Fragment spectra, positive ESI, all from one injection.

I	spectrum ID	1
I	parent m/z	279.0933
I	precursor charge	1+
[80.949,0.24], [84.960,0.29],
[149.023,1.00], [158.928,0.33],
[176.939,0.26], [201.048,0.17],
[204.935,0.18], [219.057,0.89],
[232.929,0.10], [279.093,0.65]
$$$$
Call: Ion formula C18H16OP+; adduct and structure open. Some main peaks are unassigned, so the spectrum may be mixed. RT = 10.6 min

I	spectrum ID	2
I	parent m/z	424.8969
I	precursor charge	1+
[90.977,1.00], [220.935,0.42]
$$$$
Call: Likely inorganic or metal-containing ion. A better scan would help confirm this. Estimated probability 0.78. RT = 10.5 min

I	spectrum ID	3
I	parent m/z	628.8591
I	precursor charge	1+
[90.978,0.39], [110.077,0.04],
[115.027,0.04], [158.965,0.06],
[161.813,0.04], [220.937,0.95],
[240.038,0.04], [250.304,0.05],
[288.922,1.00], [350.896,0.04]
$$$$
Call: Likely inorganic or metal-containing ion. Estimated probability 0.80. RT = 10.4 min

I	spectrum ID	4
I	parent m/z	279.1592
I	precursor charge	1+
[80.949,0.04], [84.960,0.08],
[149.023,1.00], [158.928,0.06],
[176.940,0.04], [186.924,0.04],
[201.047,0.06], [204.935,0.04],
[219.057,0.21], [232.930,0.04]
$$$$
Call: C16H23O4+; most likely C16H22O4 as [M+H]+. No structure assigned. Likely class: Benzene and substituted derivatives. Estimated probability 0.99. RT = 10.3 min.
Structure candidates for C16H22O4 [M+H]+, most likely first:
Dibutyl phthalate, CCCCOC(=O)c1ccccc1C(=O)OCCCC: 0.30
Diisobutyl phthalate, CC(C)COC(=O)c1ccccc1C(=O)OCC(C)C: 0.08
something else: 0.62
Fragment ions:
149.023 C8H5O3+

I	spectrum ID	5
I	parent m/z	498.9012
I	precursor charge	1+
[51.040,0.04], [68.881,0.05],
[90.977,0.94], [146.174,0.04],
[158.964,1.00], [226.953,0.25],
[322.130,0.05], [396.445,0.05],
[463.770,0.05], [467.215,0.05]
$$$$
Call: Reads as salt cluster ion (C7H3O10F6Na6+). Estimated probability 0.96. RT = 10.4 min

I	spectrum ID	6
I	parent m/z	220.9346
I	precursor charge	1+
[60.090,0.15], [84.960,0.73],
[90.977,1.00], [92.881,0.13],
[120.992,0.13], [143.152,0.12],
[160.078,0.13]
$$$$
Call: Likely inorganic or metal-containing ion. Estimated probability 0.65. RT = 10.5 min

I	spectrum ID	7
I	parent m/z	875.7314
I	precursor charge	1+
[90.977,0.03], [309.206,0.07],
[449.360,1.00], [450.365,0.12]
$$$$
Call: Tentatively 2-dodecanoyloxyethyl dodecanoate, CCCCCCCCCCCC(=O)OCCOC(=O)CCCCCCCCCCC or a related isomer (C26H50O4, [2M+Na]+). Likely class: Fatty Acyls. This ion alone may not settle the call. Estimated probability 0.51. RT = 10.6 min.
Fragment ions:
309.206 C18H29O4+
449.360 C26H50NaO4+

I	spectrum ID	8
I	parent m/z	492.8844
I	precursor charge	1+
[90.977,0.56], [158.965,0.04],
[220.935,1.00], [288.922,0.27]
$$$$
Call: Likely inorganic or metal-containing ion. Estimated probability 0.80. RT = 10.5 min

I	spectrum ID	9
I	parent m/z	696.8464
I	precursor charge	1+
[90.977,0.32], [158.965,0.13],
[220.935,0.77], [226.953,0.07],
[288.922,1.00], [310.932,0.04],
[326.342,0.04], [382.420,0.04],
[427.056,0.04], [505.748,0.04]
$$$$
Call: Likely inorganic or metal-containing ion. Estimated probability 0.80. RT = 10.4 min

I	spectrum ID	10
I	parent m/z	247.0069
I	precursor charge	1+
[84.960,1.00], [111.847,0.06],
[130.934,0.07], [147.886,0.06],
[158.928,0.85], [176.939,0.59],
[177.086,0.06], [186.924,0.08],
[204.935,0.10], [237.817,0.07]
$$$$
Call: Likely inorganic or metal-containing ion. Estimated probability 0.80. RT = 10.5 min

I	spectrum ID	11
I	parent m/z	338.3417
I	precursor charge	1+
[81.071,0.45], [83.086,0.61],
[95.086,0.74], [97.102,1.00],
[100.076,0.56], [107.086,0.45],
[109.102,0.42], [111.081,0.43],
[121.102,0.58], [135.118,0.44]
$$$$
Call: C22H44NO+; most likely C22H43NO as [M+H]+. No structure assigned. Likely class: Fatty Acyls. Estimated probability 0.91. RT = 10.4 min.
Fragment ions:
81.071 C6H9+
83.086 C6H11+
95.086 C7H11+
97.102 C7H13+
100.076 C5H10NO+
107.086 C8H11+
109.102 C8H13+
111.081 C7H11O+
121.102 C9H13+
135.118 C10H15+

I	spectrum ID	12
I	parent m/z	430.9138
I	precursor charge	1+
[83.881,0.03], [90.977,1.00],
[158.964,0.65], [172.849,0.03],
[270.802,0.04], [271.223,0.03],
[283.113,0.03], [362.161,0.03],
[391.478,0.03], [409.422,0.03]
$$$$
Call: Likely inorganic or metal-containing ion. Estimated probability 0.65. RT = 10.6 min

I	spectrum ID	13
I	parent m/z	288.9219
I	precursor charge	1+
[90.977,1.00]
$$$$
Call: Likely inorganic or metal-containing ion. Estimated probability 0.65. RT = 10.6 min

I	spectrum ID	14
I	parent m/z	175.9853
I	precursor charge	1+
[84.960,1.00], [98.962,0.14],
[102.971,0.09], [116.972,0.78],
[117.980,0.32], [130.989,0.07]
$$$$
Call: Likely inorganic or metal-containing ion. Estimated probability 0.80. RT = 10.5 min

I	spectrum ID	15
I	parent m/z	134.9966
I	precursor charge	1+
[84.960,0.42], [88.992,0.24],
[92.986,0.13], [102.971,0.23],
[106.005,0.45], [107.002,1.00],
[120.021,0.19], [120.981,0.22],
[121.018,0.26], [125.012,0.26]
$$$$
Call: Reads as calcium adduct ion (CaC2H7O4+). Estimated probability 0.91. RT = 10.5 min

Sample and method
Instrument: Thermo Fusion
Run type: standard
Material: metabolite standards
Data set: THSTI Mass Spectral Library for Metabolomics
